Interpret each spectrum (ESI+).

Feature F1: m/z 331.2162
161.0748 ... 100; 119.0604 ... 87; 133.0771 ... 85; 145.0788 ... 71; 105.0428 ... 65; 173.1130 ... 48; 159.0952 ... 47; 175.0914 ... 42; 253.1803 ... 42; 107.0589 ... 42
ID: Low-mass fragments fit 119.0604 C7H7N2+. Formula: undetermined. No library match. Observed at 7.0 min.

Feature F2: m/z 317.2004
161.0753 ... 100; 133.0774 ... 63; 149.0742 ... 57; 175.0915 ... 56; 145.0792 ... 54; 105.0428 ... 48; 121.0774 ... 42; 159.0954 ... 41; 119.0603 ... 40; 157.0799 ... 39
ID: Low-mass fragments fit 119.0603 C7H7N2+. Formula: undetermined. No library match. Observed at 7.0 min.

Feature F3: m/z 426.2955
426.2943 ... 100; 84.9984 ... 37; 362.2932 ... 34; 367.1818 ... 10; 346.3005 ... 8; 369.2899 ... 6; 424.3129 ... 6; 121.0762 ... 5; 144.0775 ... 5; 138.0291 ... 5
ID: Formula: undetermined. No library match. Observed at 6.8 min.

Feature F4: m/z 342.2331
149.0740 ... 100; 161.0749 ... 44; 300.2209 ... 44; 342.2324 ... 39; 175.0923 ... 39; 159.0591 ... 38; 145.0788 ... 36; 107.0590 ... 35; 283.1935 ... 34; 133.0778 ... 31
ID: Losses from the precursor: C2H2O to 300.2209. Formula: undetermined. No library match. Observed at 6.8 min.

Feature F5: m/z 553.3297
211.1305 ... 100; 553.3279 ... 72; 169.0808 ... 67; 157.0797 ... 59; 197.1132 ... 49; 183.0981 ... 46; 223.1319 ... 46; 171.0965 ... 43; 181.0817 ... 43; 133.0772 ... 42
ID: Formula: undetermined. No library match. Observed at 6.8 min.

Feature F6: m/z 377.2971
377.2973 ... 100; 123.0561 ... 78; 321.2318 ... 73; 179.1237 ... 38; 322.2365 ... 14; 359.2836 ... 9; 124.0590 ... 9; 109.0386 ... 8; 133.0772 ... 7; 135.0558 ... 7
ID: Formula: undetermined. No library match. Observed at 7.0 min.

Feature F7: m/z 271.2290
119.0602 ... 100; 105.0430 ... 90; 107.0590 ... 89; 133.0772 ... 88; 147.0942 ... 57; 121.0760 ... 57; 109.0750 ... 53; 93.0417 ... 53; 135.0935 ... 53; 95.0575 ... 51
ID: Formula: undetermined. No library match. Observed at 6.8 min.

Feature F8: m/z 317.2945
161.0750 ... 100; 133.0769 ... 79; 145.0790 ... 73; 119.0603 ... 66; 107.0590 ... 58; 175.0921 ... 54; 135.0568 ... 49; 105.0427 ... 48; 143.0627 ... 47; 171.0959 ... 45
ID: Low-mass fragments fit 119.0603 C7H7N2+. Formula: undetermined. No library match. Observed at 6.6 min.

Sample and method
Species: Sarcophyton glaucum
Mass spectrometer: maXis
Preparation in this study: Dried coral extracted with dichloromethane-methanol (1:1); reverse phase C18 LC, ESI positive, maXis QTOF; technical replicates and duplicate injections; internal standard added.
Sample metadata: extract: dichloromethane-methanol (1:1); method: C18 reverse phase, ESI positive, maXis; material: soft coral crude extract; latitude and longitude as deposited: 7.21 N, 134.38 E; strain: S. glaucum clade D; setting: Neco Channel
Project: Sarcophyton coral samples from Palau
